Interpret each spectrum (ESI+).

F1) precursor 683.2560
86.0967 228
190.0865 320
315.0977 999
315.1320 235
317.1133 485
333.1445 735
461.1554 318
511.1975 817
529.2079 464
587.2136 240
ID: Tentative composition C33H39N4O12+. Confidence 0.50. Collision energy 25.
Annotated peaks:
  511.1975: C28H31O9+
  461.1554: C22H25N2O9+
  333.1445: C17H21N2O5+
  317.1133: C16H17N2O5+
  315.1320: C14H21NO7+•
  315.0977: C16H15N2O5+
  190.0865: C11H12NO2+
  86.0967: C5H12N+

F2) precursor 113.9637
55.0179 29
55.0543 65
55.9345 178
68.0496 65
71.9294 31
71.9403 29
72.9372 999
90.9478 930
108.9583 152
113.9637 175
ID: Reads as inorganic or metal-containing ion. Confidence 0.80. Collision energy 50.

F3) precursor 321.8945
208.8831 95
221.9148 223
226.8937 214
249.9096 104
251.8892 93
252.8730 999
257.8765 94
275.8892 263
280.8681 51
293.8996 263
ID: Reads as inorganic or metal-containing ion. Confidence 0.80. Collision energy 25.

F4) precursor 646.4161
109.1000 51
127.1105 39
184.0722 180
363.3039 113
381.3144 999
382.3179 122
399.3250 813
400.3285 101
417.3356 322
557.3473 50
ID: Ion C33H60NO11+, likely [M+NH4]+ of C33H56O11; structure open. Collision energy 25.

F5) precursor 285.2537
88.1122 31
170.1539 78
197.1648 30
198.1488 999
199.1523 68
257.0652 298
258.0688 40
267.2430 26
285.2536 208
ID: Tentatively N,N'-dipentylhexanediamide, CCCCCNC(=O)CCCCC(=O)NCCCCC (C16H32N2O2, [M+H]+). Confidence 0.55. Collision energy 20.
Ranked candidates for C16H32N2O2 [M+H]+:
  N,N'-dipentylhexanediamide, CCCCCNC(=O)CCCCC(=O)NCCCCC, p=0.55
  N,N'-bis(3-methylbutyl)hexanediamide, CC(C)CCNC(=O)CCCCC(=O)NCCC(C)C, p=0.06
  other, p=0.39
Annotated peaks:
  285.2536: precursor
  198.1488: C11H20NO2+ (C5H13N lost)
  170.1539: C10H20NO+

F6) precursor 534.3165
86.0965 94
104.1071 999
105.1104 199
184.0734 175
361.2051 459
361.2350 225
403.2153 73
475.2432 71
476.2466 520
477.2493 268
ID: Tentative composition C24H50NNaO8P+. Collision energy 25.

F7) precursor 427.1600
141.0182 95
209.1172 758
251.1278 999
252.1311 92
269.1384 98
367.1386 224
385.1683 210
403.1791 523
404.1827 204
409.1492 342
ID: Composition C20H27O10+; not identified further. This scan alone may not settle the call. Confidence 0.96. Collision energy 20.
Annotated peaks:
  409.1492: C20H25O9+ (H2O lost)
  367.1386: C18H23O8+ (C2H4O2 lost)
  269.1384: C14H21O5+
  251.1278: C14H19O4+
  209.1172: C12H17O3+
  141.0182: C6H5O4+

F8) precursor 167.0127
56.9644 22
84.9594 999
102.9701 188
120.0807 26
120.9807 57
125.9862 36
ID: Reads as inorganic or metal-containing ion. Confidence 0.80. Collision energy 25.

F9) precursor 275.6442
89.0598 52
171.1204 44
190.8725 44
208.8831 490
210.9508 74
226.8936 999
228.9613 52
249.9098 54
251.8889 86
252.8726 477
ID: Reads as inorganic or metal-containing ion. Confidence 0.65. Collision energy 25.

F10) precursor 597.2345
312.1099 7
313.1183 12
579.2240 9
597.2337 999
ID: Tentative composition C33H33N4O7+. Confidence 0.87. Collision energy 10.
Ranked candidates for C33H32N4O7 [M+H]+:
  COc1cn2c(c(Cc3c4n(cc(OC)c3=O)-c3c(ccnc3CC(C)(C)O)C4=O)c1=O)C(=O)c1ccnc(CC(C)C)c1-2 (in silico), p=0.07
  COc1cn2c(c(Cc3c4n(cc(OC)c3=O)-c3c(ccnc3CC(C)CO)C4=O)c1=O)C(=O)c1ccnc(CC(C)C)c1-2 (in silico), p=0.06
  other, p=0.87
Annotated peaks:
  597.2337: precursor
  579.2240: C33H31N4O6+ (H2O lost)
  313.1183: C17H17N2O4+
  312.1099: C17H16N2O4+•

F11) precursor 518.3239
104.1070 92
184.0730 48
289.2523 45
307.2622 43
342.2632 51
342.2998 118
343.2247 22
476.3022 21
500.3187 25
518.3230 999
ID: A weak lead: LPC 18:3, C26H48NO7P, [M+H]+. Confidence 0.57. Collision energy 10.
Annotated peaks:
  518.3230: precursor
  343.2247: C15H36O6P+
  342.2998: C20H40NO3+
  342.2632: C19H36NO4+
  307.2622: C20H35O2+
  289.2523: C20H33O+
  184.0730: C5H15NO4P+
  104.1070: C5H14NO+

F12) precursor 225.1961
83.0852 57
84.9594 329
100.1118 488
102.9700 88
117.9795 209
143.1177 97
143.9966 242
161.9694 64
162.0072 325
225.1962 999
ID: Likely Dicyclohexylurea, O=C(NC1CCCCC1)NC1CCCCC1 (C13H24N2O, [M+H]+). Collision energy 25.

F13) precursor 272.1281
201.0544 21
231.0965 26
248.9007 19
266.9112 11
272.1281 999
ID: Composition C16H18NO3+; not identified further. This scan alone may not settle the call. Collision energy 10.

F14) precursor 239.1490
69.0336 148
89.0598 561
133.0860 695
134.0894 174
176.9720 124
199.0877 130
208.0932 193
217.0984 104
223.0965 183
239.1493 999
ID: Likely pentaethylene glycol, OCCOCCOCCOCCOCCO or a close isomer (C10H22O6, [M+H]+). Confidence 0.74. Collision energy 10.
Ranked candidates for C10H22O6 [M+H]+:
  pentaethylene glycol, OCCOCCOCCOCCOCCO, p=0.43
  4-[2-[2-(2-hydroxyethoxy)ethoxy]ethoxy]butane-1,3-diol, OCCOCCOCCOCC(O)CCO, p=0.03
  other, p=0.54
Annotated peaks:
  239.1493: precursor
  133.0860: C6H13O3+
  89.0598: C4H9O2+
  69.0336: C4H5O+

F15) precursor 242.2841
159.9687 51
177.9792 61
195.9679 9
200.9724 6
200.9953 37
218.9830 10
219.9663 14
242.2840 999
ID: Tentative composition C16H36N+. Collision energy 10.

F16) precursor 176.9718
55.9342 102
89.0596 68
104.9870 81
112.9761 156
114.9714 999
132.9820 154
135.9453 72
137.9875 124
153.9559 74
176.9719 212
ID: Reads as inorganic or metal-containing ion. Confidence 0.80. Collision energy 20.

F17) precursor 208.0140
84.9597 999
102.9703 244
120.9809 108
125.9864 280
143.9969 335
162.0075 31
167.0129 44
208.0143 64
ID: Reads as inorganic or metal-containing ion. Confidence 0.80. Collision energy 20.

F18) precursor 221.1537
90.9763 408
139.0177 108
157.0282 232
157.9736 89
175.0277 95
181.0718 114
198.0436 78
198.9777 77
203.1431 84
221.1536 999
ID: Tentative composition C14H21O2+. Collision energy 10.

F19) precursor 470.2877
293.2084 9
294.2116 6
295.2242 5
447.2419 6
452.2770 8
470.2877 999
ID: Tentative composition C26H41NNaO5+. This scan alone may not settle the call. Confidence 0.80. Collision energy 25.
Ranked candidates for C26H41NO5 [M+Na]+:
  7-oxo-glycolithocholate, CC(CCC(=O)NCC(=O)O)C1CCC2C3C(=O)CC4CC(O)CCC4(C)C3CCC12C, p=0.09
  CC(CCC(=O)NCC(=O)O)C1CCC2C3CCC4CC(O)CCC4(C)C3CC(=O)C12C (in silico), p=0.08
  other, p=0.83
Annotated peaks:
  470.2877: precursor
  452.2770: C26H39NNaO4+ (H2O lost)
  295.2242: C16H32NaO3+
  293.2084: C16H30NaO3+

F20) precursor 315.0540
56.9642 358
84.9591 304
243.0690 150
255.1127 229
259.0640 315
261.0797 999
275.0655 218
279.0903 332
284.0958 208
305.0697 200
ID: Likely calcium adduct ion: CaC15H15O5+. Confidence 0.57. Collision energy 30.

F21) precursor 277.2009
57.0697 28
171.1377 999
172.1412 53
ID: Tentatively 2-[2-(2-hydroxyethoxy)ethoxy]ethyl octanoate, CCCCCCCC(=O)OCCOCCOCCO or a related isomer (C14H28O5, [M+H]+). Likely class: Fatty Acyls. Confidence 0.52. Collision energy 10.
Ranked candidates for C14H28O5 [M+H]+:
  2-[2-(2-hydroxyethoxy)ethoxy]ethyl octanoate, CCCCCCCC(=O)OCCOCCOCCO, p=0.41
  2-[2-(2-hydroxyethoxy)ethoxy]ethyl 2-ethylhexanoate, CCCCC(CC)C(=O)OCCOCCOCCO, p=0.04
  other, p=0.55
Annotated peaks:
  171.1377: C10H19O2+

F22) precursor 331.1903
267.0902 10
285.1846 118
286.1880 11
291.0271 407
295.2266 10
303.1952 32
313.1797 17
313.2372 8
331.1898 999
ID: Composition C20H27O4+; not identified further. Collision energy 10.

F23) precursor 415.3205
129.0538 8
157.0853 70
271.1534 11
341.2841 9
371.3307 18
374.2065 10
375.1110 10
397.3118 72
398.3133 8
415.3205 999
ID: Tentative composition C27H43O3+. Confidence 0.66. Collision energy 10.
Ranked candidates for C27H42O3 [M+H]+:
  CC(C(=O)O)C(=O)CCC(C)C1CCC2C3=CCC4CCCCC4(C)C3CCC21C (in silico), p=0.07
  CC1CCC2(OC1)OC1CC3C4CCC5CCCCC5(C)C4CCC3(C)C1C2=CO, p=0.04
  other, p=0.89
Annotated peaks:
  415.3205: precursor
  371.3307: C26H43O+ (CO2 lost)
  341.2841: C24H37O+ (C3H6O2 lost)
  157.0853: C8H13O3+
  129.0538: C6H9O3+

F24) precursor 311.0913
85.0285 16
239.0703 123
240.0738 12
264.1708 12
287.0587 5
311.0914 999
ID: Tentative composition C18H15O5+. Confidence 0.57. Collision energy 20.
Ranked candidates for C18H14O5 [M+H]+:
  2-[(2-oxo-4-phenyl-2H-chromen-7-yl)oxy]propanoic acid, CC(Oc1ccc2c(-c3ccccc3)cc(=O)oc2c1)C(=O)O, p=0.16
  2-(4-oxo-3-phenylchromen-7-yl)oxypropanoic acid, CC(Oc1ccc2c(=O)c(-c3ccccc3)coc2c1)C(=O)O, p=0.06
  3-(4-oxo-3-phenylchromen-7-yl)oxypropanoic acid, O=C(O)CCOc1ccc2c(=O)c(-c3ccccc3)coc2c1, p=0.03
  other, p=0.75
Annotated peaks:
  311.0914: precursor
  239.0703: C15H11O3+ (C3H4O2 lost)
  85.0285: C4H5O2+

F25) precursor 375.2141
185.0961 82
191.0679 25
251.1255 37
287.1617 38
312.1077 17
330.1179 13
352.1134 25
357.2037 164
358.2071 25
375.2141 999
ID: Ion C20H32NaO5+, likely [M+Na]+ of C20H32O5; structure open. Confidence 0.78. Collision energy 25.
Ranked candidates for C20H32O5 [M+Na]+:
  Prostaglandin E2, CCCCCC(O)C=CC1C(O)CC(=O)C1CC=CCCCC(=O)O, p=0.44
  PGI2, CCCCCC(O)C=CC1C(O)CC2OC(=CCCCC(=O)O)CC21, p=0.14
  PGD2 (LMFA03010004), CCCCCC(O)C=CC1C(=O)CC(O)C1CC=CCCCC(=O)O, p=0.11
  other, p=0.31
Annotated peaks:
  375.2141: precursor
  357.2037: C20H30NaO4+ (H2O lost)
  287.1617: C16H24NaO3+ (C4H8O2 lost)
  251.1255: C12H20NaO4+
  191.0679: C9H12NaO3+
  185.0961: C13H13O+

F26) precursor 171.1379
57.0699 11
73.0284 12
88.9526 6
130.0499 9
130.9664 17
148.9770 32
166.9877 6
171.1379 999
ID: Tentative composition C10H19O2+. Collision energy 10.

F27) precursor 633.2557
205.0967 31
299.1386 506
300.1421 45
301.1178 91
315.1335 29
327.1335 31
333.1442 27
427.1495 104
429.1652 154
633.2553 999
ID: Tentative composition C33H37N4O9+. Confidence 0.66. Collision energy 20.
Annotated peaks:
  633.2553: precursor
  429.1652: C22H25N2O7+
  427.1495: C22H23N2O7+
  333.1442: C17H21N2O5+
  327.1335: C18H19N2O4+
  315.1335: C17H19N2O4+
  301.1178: C16H17N2O4+
  299.1386: C17H19N2O3+
  205.0967: C11H13N2O2+

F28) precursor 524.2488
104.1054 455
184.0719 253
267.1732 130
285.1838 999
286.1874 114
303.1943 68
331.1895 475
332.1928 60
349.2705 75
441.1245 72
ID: Ion C26H38NO10+, likely [M+NH4]+ of C26H34O10; structure open. Collision energy 30.

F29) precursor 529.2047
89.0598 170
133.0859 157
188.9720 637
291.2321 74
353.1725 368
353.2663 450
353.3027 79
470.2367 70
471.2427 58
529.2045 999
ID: Tentative composition C26H34NaO10+. Collision energy 25.

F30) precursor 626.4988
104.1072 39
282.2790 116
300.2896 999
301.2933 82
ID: Tentative composition C36H68NO7+. Confidence 0.64. Collision energy 10.
Annotated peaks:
  300.2896: C18H38NO2+
  282.2790: C18H36NO+

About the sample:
Organism listed for the study: Homo sapiens
Title: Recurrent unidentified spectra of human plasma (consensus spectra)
